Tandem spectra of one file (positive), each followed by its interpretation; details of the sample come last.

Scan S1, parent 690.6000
57.0705  6 C4H9+
59.0497  15 C3H7O+
71.0860  5 C5H11+
81.0701  15 C6H9+
83.0856  5 C6H11+
85.1014  4 C6H13+
93.0699  6 C7H9+
95.0860  4 C7H11+
109.1013  7 C8H13+
121.1015  5
161.1330  7 C12H17+
175.1474  6 C13H19+
285.9335  4
319.2241  6 C18H32NaO3+
377.2266  5
397.3831  8
581.2738  4
690.6027  100 precursor
Annotation?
Best ion formula, uncertain: C41H81NNaO5+. Another ion of the same compound would help confirm this. Estimated probability 0.83. Observed at 445 s.

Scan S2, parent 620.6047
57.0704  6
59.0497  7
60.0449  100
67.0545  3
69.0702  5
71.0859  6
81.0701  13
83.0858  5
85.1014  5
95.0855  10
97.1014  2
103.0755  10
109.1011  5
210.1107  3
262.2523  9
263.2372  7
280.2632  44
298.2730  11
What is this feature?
Fragments with one fitting formula: 109.1011 C8H13+, 103.0755 C5H11O2+, 95.0855 C7H11+, 85.1014 C6H13+, 83.0858 C6H11+, 81.0701 C6H9+, 71.0859 C5H11+, 69.0702 C5H9+, 60.0449 C2H6NO+, 59.0497 C3H7O+, 57.0704 C4H9+. Observed at 458 s.

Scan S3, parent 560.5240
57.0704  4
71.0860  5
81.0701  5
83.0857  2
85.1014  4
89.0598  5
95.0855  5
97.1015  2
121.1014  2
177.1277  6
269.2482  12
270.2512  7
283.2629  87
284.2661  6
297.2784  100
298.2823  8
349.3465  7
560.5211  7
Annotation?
Candidate ion formulas, none certain: C33H70NO5+ (score 0.59, explains 77%). If right, neutral C33H66O5, [M+NH4]+. Assuming C33H70NO5+: assigned ions: 297.2784 C19H37O2+, 283.2629 C18H35O2+, 269.2482 C17H33O2+, 177.1277 C12H17O+, 95.0855 C7H11+, 85.1014 C6H13+, 81.0701 C6H9+, 71.0860 C5H11+, 57.0704 C4H9+. Observed at 402 s.

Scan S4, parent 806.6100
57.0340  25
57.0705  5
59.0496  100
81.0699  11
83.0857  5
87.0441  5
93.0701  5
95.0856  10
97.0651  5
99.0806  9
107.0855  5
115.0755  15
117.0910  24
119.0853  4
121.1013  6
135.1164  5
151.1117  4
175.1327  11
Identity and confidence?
Fragments with one fitting formula: 117.0910 C6H13O2+, 115.0755 C6H11O2+, 99.0806 C6H11O+, 95.0856 C7H11+, 93.0701 C7H9+, 83.0857 C6H11+, 81.0699 C6H9+, 59.0496 C3H7O+, 57.0340 C3H5O+. Observed at 398 s.

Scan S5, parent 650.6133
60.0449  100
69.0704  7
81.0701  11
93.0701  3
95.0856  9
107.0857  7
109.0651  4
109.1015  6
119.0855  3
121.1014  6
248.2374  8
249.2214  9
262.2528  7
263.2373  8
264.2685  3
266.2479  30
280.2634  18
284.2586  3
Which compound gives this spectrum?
Fragments with one fitting formula: 109.1015 C8H13+, 107.0857 C8H11+, 95.0856 C7H11+, 81.0701 C6H9+, 69.0704 C5H9+, 60.0449 C2H6NO+. Observed at 445 s.

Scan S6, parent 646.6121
57.0705  6 C4H9+
59.0497  6 C3H7O+
60.0449  100 C2H6NO+
69.0703  6 C5H9+
81.0702  17 C6H9+
83.0857  10 C6H11+
87.0442  10 C4H7O2+
95.0855  10 C7H11+
97.1013  10 C7H13+
109.1013  13 C8H13+
123.1167  5 C9H15+
249.1099  55
250.1132  11
262.2531  19 C18H32N+
263.2375  11 C18H31O+
280.2631  73 C18H34NO+
298.2738  19 C18H36NO2+
408.3826  19 C26H50NO2+
Identity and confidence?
A weak lead: Cer 42:2;O3, C42H81NO4, [M+H-H2O]+. Estimated probability 0.52. Observed at 457 s.

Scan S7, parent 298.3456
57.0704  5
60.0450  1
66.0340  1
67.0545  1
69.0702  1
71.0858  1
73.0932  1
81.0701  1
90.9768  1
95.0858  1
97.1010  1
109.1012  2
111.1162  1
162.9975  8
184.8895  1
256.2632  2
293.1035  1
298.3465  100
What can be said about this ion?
Best ion formula, uncertain: C20H44N+. May be an in-source fragment. Observed at 456 s.

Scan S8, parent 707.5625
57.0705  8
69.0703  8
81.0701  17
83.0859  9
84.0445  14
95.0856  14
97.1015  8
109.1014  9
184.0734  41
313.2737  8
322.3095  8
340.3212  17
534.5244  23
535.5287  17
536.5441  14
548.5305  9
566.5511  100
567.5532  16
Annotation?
Fragments with one fitting formula: 109.1014 C8H13+, 97.1015 C7H13+, 95.0856 C7H11+, 84.0445 C4H6NO+, 83.0859 C6H11+, 81.0701 C6H9+, 69.0703 C5H9+, 57.0705 C4H9+. Observed at 464 s.

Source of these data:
Species: Homo sapiens
Mass spectrometer: Q Exactive
Study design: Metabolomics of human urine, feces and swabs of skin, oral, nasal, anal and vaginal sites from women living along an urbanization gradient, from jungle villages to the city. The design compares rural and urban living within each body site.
Sample metadata: clinical group: healthy; method: C18 positive ESI, Q Exactive; extract: ethanol-water (9:1); material: anal region
Project: Amerindians UrbanizationGradient
Keywords: feces, urine, skin, urban
